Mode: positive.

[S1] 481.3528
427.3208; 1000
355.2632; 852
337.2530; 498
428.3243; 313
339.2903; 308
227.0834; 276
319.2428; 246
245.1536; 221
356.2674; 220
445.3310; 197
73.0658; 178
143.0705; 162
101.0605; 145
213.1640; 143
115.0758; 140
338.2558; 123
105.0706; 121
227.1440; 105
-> Likely formula C28H48O6 ([M+H]+, ion C28H49O6+). Class: Steroids and steroid derivatives. Confidence 0.99. Observed at 10.5 min.
Assigned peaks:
- m/z 73.0658 C4H9O+
- m/z 101.0605 C5H9O2+
- m/z 105.0706 C8H9+
- m/z 115.0758 C6H11O2+
- m/z 213.1640 C16H21+
- m/z 227.1440 C16H19O+
- m/z 245.1536 C16H21O2+
- m/z 339.2903 C21H39O3+
- m/z 427.3208 C28H43O3+
- m/z 445.3310 C28H45O4+
Possible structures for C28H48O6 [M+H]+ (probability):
- CC(O)C(C)OC(=O)CCC(C)C1CCC2C3C(O)CC4CC(O)CCC4(C)C3CC(O)C12C, p=7%
- CCC(CO)OC(=O)CCC(C)C1CCC2C3C(O)CC4CC(O)CCC4(C)C3CC(O)C12C, p=7%
- CCOCCOC(=O)CCC(C)C1CCC2C3C(O)CC4CC(O)CCC4(C)C3CC(O)C12C, p=3%
- none of these, p=83%

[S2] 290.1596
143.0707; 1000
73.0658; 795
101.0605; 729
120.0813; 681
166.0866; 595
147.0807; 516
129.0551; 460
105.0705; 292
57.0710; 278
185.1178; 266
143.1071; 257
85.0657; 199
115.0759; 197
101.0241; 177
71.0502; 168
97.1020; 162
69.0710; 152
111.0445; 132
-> Best ion formula, uncertain: C13H24NO6+. Confidence 0.84. Observed at 10.5 min.
Assigned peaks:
- m/z 57.0710 C4H9+
- m/z 69.0710 C5H9+
- m/z 71.0502 C4H7O+
- m/z 73.0658 C4H9O+
- m/z 85.0657 C5H9O+
- m/z 97.1020 C7H13+
- m/z 101.0241 C4H5O3+
- m/z 101.0605 C5H9O2+
- m/z 105.0705 C8H9+
- m/z 111.0445 C6H7O2+
- m/z 115.0759 C6H11O2+
- m/z 129.0551 C6H9O3+
- m/z 143.1071 C8H15O2+
- m/z 147.0807 C10H11O+
- m/z 185.1178 C10H17O3+

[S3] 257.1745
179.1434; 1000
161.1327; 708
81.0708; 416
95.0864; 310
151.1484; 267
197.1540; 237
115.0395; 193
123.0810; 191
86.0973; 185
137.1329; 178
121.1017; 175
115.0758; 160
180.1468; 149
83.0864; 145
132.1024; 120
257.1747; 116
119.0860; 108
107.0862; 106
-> Neutral losses: C2H4O2 to 197.1540. Fragments with one fitting formula: 151.1484 C11H19+, 137.1329 C10H17+, 123.0810 C8H11O+, 121.1017 C9H13+, 115.0758 C6H11O2+, 115.0395 C5H7O3+, 107.0862 C8H11+, 95.0864 C7H11+, 86.0973 C5H12N+, 83.0864 C6H11+, 81.0708 C6H9+. Commonly read as 86.0973 (leucine or isoleucine immonium), though other structures fit. Observed at 10.5 min.

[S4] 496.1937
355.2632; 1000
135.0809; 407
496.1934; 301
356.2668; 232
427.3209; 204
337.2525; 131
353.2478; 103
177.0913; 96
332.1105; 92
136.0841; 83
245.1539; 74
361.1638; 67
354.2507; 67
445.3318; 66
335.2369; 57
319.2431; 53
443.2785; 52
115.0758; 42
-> The ion is C25H31NNaO8+. A better scan would help confirm this. Much of the strong signal is not assigned to this ion. Observed at 10.6 min.

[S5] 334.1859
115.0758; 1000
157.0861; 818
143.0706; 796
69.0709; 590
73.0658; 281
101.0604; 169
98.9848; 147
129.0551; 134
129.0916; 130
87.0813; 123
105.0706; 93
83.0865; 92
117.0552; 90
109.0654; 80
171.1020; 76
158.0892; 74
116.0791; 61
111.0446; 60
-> Likely formula C15H24O7 ([M+NH4]+, ion C15H28NO7+). Confidence 0.86. Observed at 10.6 min.
Assigned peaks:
- m/z 69.0709 C5H9+
- m/z 73.0658 C4H9O+
- m/z 83.0865 C6H11+
- m/z 87.0813 C5H11O+
- m/z 101.0604 C5H9O2+
- m/z 105.0706 C8H9+
- m/z 109.0654 C7H9O+
- m/z 111.0446 C6H7O2+
- m/z 115.0758 C6H11O2+
- m/z 117.0552 C5H9O3+
- m/z 129.0551 C6H9O3+
- m/z 129.0916 C7H13O2+
- m/z 157.0861 C8H13O3+
- m/z 171.1020 C9H15O3+

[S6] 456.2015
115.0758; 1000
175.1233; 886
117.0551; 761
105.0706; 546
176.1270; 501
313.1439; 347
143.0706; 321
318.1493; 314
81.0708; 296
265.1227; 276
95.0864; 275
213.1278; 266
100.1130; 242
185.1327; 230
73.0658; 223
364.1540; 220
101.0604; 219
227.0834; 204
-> Best ion formula, uncertain: C25H30NO7+. Confidence 0.87. Observed at 10.6 min.
Assigned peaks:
- m/z 73.0658 C4H9O+
- m/z 81.0708 C6H9+
- m/z 95.0864 C7H11+
- m/z 100.1130 C6H14N+
- m/z 101.0604 C5H9O2+
- m/z 105.0706 C8H9+
- m/z 115.0758 C6H11O2+
- m/z 117.0551 C5H9O3+
- m/z 185.1327 C14H17+
- m/z 213.1278 C15H17O+
- m/z 265.1227 C18H17O2+
- m/z 313.1439 C19H21O4+
- m/z 318.1493 C21H20NO2+
- m/z 364.1540 C22H22NO4+

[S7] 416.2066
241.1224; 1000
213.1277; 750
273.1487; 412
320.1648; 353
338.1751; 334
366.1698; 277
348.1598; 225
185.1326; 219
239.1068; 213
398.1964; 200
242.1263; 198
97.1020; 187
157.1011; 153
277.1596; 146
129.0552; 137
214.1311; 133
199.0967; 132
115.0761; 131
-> Tentatively CC=C(C=C(C)C=C(C)C=CC=C(C)C(=O)C1C(=O)NC2(O)CCOC12)C(=O)OC or a related isomer (C23H29NO6, [M+H]+). Confidence 0.51. Observed at 10.6 min.
Assigned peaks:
- m/z 97.1020 C7H13+
- m/z 115.0761 C6H11O2+
- m/z 129.0552 C6H9O3+
- m/z 157.1011 C12H13+
- m/z 185.1326 C14H17+
- m/z 199.0967 C10H15O4+
- m/z 213.1277 C15H17O+
- m/z 239.1068 C16H15O2+
- m/z 241.1224 C16H17O2+
- m/z 273.1487 C17H21O3+
- m/z 277.1596 C20H21O+
- m/z 320.1648 C21H22NO2+
- m/z 338.1751 C21H24NO3+
- m/z 348.1598 C22H22NO3+
- m/z 366.1698 C22H24NO4+
- m/z 398.1964 C23H28NO5+
Possible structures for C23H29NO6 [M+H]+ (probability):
- CC=C(C=C(C)C=C(C)C=CC=C(C)C(=O)C1C(=O)NC2(O)CCOC12)C(=O)OC, p=41%
- none of these, p=59%

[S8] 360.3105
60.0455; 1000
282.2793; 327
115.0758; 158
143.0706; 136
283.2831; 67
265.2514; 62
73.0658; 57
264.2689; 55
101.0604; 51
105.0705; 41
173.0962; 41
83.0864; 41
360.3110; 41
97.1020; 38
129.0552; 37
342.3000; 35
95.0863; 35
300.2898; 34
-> Likely the lipid Cer 20:0;O3 (C20H41NO4, [M+H]+). Confidence 0.76. Observed at 10.6 min.
Assigned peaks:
- m/z 60.0455 C2H6NO+
- m/z 73.0658 C4H9O+
- m/z 83.0864 C6H11+
- m/z 101.0604 C5H9O2+
- m/z 105.0705 C8H9+
- m/z 115.0758 C6H11O2+
- m/z 264.2689 C18H34N+
- m/z 282.2793 C18H36NO+
- m/z 360.3110 precursor

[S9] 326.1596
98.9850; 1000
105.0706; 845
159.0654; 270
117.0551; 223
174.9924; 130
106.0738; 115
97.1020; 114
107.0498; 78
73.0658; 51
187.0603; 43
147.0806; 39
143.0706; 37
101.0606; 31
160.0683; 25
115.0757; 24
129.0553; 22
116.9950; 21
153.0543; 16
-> Likely formula C16H20O6 ([M+NH4]+, ion C16H24NO6+). Confidence 0.95. Observed at 10.6 min.
Assigned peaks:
- m/z 73.0658 C4H9O+
- m/z 97.1020 C7H13+
- m/z 105.0706 C8H9+
- m/z 107.0498 C7H7O+
- m/z 117.0551 C5H9O3+
- m/z 159.0654 C7H11O4+
- m/z 187.0603 C8H11O5+

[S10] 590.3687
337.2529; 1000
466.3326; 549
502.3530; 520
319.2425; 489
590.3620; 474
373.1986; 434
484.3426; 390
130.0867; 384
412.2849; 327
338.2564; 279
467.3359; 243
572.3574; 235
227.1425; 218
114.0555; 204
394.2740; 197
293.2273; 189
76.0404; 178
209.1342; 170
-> Likely formula C33H51NO8 ([M+H]+, ion C33H52NO8+). Class: Steroids and steroid derivatives. Confidence 0.86. Observed at 10.6 min.
Assigned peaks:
- m/z 76.0404 C2H6NO2+
- m/z 114.0555 C5H8NO2+
- m/z 130.0867 C6H12NO2+
- m/z 227.1425 C16H19O+
- m/z 293.2273 C22H29+
- m/z 319.2425 C24H31+
- m/z 337.2529 C24H33O+
- m/z 394.2740 C26H36NO2+
- m/z 412.2849 C26H38NO3+
- m/z 466.3326 C30H44NO3+
- m/z 484.3426 C30H46NO4+
- m/z 502.3530 C30H48NO5+
- m/z 572.3574 C33H50NO7+
Possible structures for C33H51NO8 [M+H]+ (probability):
- CC(CCC(=O)NCC(=O)O)C1CCC2C3C(=O)CC4CC(OC(=O)CCCCCC(=O)O)CCC4(C)C3CCC12C (in silico), p=10%
- none of these, p=90%

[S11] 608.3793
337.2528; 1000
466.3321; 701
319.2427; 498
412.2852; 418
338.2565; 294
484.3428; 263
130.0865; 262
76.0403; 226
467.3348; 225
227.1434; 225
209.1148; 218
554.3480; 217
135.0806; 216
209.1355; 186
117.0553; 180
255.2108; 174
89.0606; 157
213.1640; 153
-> Likely formula C33H53NO9 ([M+H]+, ion C33H54NO9+). Confidence 0.80. Observed at 10.6 min.
Assigned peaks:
- m/z 76.0403 C2H6NO2+
- m/z 117.0553 C5H9O3+
- m/z 130.0865 C6H12NO2+
- m/z 135.0806 C9H11O+
- m/z 213.1640 C16H21+
- m/z 227.1434 C16H19O+
- m/z 255.2108 C19H27+
- m/z 319.2427 C24H31+
- m/z 337.2528 C24H33O+
- m/z 412.2852 C26H38NO3+
- m/z 466.3321 C30H44NO3+
- m/z 484.3428 C30H46NO4+
- m/z 554.3480 C33H48NO6+

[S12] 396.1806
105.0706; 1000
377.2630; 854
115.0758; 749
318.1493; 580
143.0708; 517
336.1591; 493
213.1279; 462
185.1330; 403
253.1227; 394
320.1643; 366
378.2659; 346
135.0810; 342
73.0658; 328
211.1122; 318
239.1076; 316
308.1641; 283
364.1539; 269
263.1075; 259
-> Best ion formula, uncertain: C23H26NO5+. Confidence 0.82. Observed at 10.6 min.
Assigned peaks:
- m/z 73.0658 C4H9O+
- m/z 105.0706 C8H9+
- m/z 115.0758 C6H11O2+
- m/z 135.0810 C9H11O+
- m/z 185.1330 C14H17+
- m/z 211.1122 C15H15O+
- m/z 213.1279 C15H17O+
- m/z 239.1076 C16H15O2+
- m/z 253.1227 C17H17O2+
- m/z 263.1075 C18H15O2+
- m/z 308.1641 C20H22NO2+
- m/z 318.1493 C21H20NO2+
- m/z 320.1643 C21H22NO2+
- m/z 336.1591 C21H22NO3+
- m/z 364.1539 C22H22NO4+

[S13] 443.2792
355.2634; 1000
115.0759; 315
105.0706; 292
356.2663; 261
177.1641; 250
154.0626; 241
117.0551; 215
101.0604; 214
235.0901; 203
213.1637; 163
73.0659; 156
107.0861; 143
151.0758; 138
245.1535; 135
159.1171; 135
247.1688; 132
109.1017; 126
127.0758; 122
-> Best ion formula, uncertain: C27H39O5+. Confidence 0.54. Observed at 10.6 min.
Assigned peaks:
- m/z 73.0659 C4H9O+
- m/z 101.0604 C5H9O2+
- m/z 105.0706 C8H9+
- m/z 107.0861 C8H11+
- m/z 109.1017 C8H13+
- m/z 115.0759 C6H11O2+
- m/z 117.0551 C5H9O3+
- m/z 127.0758 C7H11O2+
- m/z 151.0758 C9H11O2+
- m/z 154.0626 C8H10O3+•
- m/z 159.1171 C12H15+
- m/z 177.1641 C13H21+
- m/z 213.1637 C16H21+
- m/z 245.1535 C16H21O2+
- m/z 247.1688 C16H23O2+
- m/z 355.2634 C24H35O2+
Possible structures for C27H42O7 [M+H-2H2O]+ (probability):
- CC(=O)C(=O)OC1CCC2(C)C(C1)CC(O)C1C2CC(O)C2(C)C(C(C)CCC(=O)O)CCC12, p=22%
- COC(=O)CCC(C)C1CCC2C3C(OC=O)CC4CC(O)CCC4(C)C3CC(OC=O)C12C, p=4%
- none of these, p=74%

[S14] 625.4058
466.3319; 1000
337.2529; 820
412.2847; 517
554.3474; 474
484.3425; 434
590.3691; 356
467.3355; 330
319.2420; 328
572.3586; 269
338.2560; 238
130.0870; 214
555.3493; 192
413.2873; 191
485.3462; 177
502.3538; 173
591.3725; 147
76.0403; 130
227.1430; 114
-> Likely formula C33H53NO9 ([M+NH4]+, ion C33H57N2O9+). Confidence 0.74. Observed at 10.7 min.
Assigned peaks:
- m/z 76.0403 C2H6NO2+
- m/z 130.0870 C6H12NO2+
- m/z 227.1430 C16H19O+
- m/z 319.2420 C24H31+
- m/z 337.2529 C24H33O+
- m/z 412.2847 C23H40O6+•
- m/z 466.3319 C30H44NO3+
- m/z 484.3425 C30H46NO4+
- m/z 502.3538 C30H48NO5+
- m/z 554.3474 C33H48NO6+
- m/z 572.3586 C33H50NO7+
- m/z 590.3691 C33H52NO8+

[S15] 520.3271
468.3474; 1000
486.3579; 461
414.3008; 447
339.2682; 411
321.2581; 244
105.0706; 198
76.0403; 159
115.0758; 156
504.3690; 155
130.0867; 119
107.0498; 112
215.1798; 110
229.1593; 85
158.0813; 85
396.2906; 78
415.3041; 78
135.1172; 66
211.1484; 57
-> Likely formula C29H45NO7 ([M+H]+, ion C29H46NO7+). A better scan would help confirm this. Confidence 0.72. Observed at 10.7 min.
Assigned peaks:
- m/z 76.0403 C2H6NO2+
- m/z 105.0706 C8H9+
- m/z 107.0498 C7H7O+
- m/z 115.0758 C6H11O2+
- m/z 130.0867 C6H12NO2+
- m/z 135.1172 C10H15+
- m/z 158.0813 C7H12NO3+
- m/z 211.1484 C16H19+
- m/z 215.1798 C16H23+
- m/z 229.1593 C16H21O+
- m/z 321.2581 C24H33+
- m/z 339.2682 C24H35O+
- m/z 396.2906 C26H38NO2+
- m/z 414.3008 C26H40NO3+

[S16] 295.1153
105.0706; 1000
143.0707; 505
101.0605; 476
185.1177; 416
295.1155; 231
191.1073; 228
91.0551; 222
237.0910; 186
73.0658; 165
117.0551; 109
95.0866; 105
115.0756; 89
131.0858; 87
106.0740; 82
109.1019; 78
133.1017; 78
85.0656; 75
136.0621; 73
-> Likely formula C13H20O6 ([M+Na]+, ion C13H20NaO6+). Confidence 0.79. Observed at 10.7 min.
Assigned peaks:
- m/z 73.0658 C4H9O+
- m/z 85.0656 C5H9O+
- m/z 91.0551 C7H7+
- m/z 95.0866 C7H11+
- m/z 101.0605 C5H9O2+
- m/z 105.0706 C8H9+
- m/z 109.1019 C8H13+
- m/z 115.0756 C6H11O2+
- m/z 117.0551 C5H9O3+
- m/z 131.0858 C10H11+
- m/z 133.1017 C10H13+
- m/z 185.1177 C10H17O3+
- m/z 191.1073 C12H15O2+
- m/z 295.1155 precursor

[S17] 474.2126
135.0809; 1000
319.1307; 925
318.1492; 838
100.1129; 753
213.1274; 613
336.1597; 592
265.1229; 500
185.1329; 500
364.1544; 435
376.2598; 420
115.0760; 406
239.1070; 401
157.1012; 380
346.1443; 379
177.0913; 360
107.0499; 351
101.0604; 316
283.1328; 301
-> Likely formula C25H31NO8 ([M+H]+, ion C25H32NO8+). Confidence 0.81. Observed at 10.7 min.
Assigned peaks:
- m/z 100.1129 C6H14N+
- m/z 101.0604 C5H9O2+
- m/z 107.0499 C7H7O+
- m/z 115.0760 C6H11O2+
- m/z 135.0809 C9H11O+
- m/z 157.1012 C12H13+
- m/z 177.0913 C11H13O2+
- m/z 185.1329 C14H17+
- m/z 213.1274 C15H17O+
- m/z 239.1070 C16H15O2+
- m/z 265.1229 C18H17O2+
- m/z 283.1328 C18H19O3+
- m/z 336.1597 C21H22NO3+
- m/z 346.1443 C22H20NO3+
- m/z 364.1544 C22H22NO4+
Possible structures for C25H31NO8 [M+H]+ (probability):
- CC=C(C=C(C)C=C(C)C=CC=C(C)C(=O)C12OC1C(O)(CCOC(C)=O)NC2=O)C(=O)OC (in silico), p=10%
- none of these, p=90%

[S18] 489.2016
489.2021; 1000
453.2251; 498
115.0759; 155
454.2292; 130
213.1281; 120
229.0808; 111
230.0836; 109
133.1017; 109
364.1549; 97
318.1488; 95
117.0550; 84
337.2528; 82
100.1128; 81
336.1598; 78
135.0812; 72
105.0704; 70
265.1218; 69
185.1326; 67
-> Best ion formula, uncertain: C25H35ClNaO6+. A better scan would help confirm this. Confidence 0.80. Observed at 10.7 min.
Assigned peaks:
- m/z 105.0704 C8H9+
- m/z 115.0759 C6H11O2+
- m/z 117.0550 C5H9O3+
- m/z 133.1017 C10H13+
- m/z 135.0812 C9H11O+
- m/z 185.1326 C14H17+
- m/z 213.1281 C15H17O+
- m/z 453.2251 C25H34NaO6+
- m/z 489.2021 precursor

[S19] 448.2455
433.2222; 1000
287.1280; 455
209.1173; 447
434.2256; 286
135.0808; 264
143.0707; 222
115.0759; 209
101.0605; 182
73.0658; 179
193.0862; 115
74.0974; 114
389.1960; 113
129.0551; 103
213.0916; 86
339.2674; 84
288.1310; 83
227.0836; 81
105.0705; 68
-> Formula candidates: C21H39NO7P+ 0.19. Fragments with one fitting formula: 135.0808 C9H11O+, 129.0551 C6H9O3+, 115.0759 C6H11O2+, 105.0705 C8H9+, 101.0605 C5H9O2+, 74.0974 C4H12N+. Observed at 10.7 min.

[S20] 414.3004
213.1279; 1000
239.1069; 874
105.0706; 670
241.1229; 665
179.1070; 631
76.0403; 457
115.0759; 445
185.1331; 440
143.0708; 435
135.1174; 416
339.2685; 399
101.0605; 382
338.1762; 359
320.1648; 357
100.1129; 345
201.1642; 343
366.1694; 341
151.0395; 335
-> Tentatively Glycoursodeoxycholic acid, CC(CCC(=O)NCC(=O)O)C1CCC2C3C(O)CC4CC(O)CCC4(C)C3CCC12C or a related isomer (C26H43NO5, [M+H-2H2O]+). Confidence 0.61. Observed at 10.7 min.
Assigned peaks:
- m/z 76.0403 C2H6NO2+
- m/z 100.1129 C6H14N+
- m/z 101.0605 C5H9O2+
- m/z 105.0706 C8H9+
- m/z 115.0759 C6H11O2+
- m/z 135.1174 C10H15+
- m/z 151.0395 C8H7O3+
- m/z 179.1070 C11H15O2+
- m/z 185.1331 C14H17+
- m/z 201.1642 C15H21+
- m/z 213.1279 C15H17O+
- m/z 241.1229 C16H17O2+
- m/z 339.2685 C24H35O+

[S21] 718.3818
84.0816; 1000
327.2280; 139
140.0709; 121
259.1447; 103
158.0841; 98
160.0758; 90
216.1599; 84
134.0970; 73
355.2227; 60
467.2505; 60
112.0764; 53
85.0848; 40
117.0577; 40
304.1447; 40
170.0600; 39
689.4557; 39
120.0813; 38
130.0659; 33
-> Fragments with one fitting formula: 140.0709 C7H10NO2+, 134.0970 C9H12N+, 112.0764 C6H10NO+, 84.0816 C5H10N+. Commonly read as 84.0816 (lysine or pipecolate immonium), though other structures fit. Observed at 10.7 min.

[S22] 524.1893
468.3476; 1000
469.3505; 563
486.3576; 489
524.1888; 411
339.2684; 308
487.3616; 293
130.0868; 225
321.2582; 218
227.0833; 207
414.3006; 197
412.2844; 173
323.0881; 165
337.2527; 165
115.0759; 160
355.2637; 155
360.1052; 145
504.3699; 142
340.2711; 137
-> Fragments with one fitting formula: 130.0868 C6H12NO2+, 115.0759 C6H11O2+. Observed at 10.7 min.

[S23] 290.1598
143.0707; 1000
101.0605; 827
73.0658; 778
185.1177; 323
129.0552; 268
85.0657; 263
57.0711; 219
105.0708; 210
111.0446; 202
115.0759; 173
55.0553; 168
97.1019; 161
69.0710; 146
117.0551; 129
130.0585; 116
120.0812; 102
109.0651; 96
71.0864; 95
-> Likely formula C13H20O6 ([M+NH4]+, ion C13H24NO6+). Confidence 0.83. Observed at 10.7 min.
Assigned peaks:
- m/z 55.0553 C4H7+
- m/z 69.0710 C5H9+
- m/z 71.0864 C5H11+
- m/z 73.0658 C4H9O+
- m/z 85.0657 C5H9O+
- m/z 97.1019 C7H13+
- m/z 101.0605 C5H9O2+
- m/z 105.0708 C8H9+
- m/z 109.0651 C7H9O+
- m/z 111.0446 C6H7O2+
- m/z 115.0759 C6H11O2+
- m/z 117.0551 C5H9O3+
- m/z 129.0552 C6H9O3+
- m/z 185.1177 C10H17O3+

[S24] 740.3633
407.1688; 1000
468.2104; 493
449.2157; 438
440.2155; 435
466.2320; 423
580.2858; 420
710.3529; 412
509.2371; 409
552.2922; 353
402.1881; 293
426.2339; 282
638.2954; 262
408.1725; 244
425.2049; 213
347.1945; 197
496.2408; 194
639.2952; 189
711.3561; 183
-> Neutral losses: CH2O to 710.3529. Observed at 10.7 min.

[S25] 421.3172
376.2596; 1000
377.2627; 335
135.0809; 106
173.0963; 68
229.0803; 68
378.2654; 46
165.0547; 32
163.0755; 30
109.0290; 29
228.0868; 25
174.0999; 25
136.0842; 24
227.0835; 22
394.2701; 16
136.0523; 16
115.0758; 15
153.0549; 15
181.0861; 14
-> Neutral losses: C2H7N to 376.2596. Fragments with one fitting formula: 135.0809 C9H11O+. Observed at 10.7 min.

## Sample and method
Species: Fusarium fujikuroi
Acquired on: Q Exactive
Run details: treatment: unconditioned medium control; material: culture extract; medium: high-nitrogen ICI medium (60 mM NH4NO3)
Data set: Fusarium
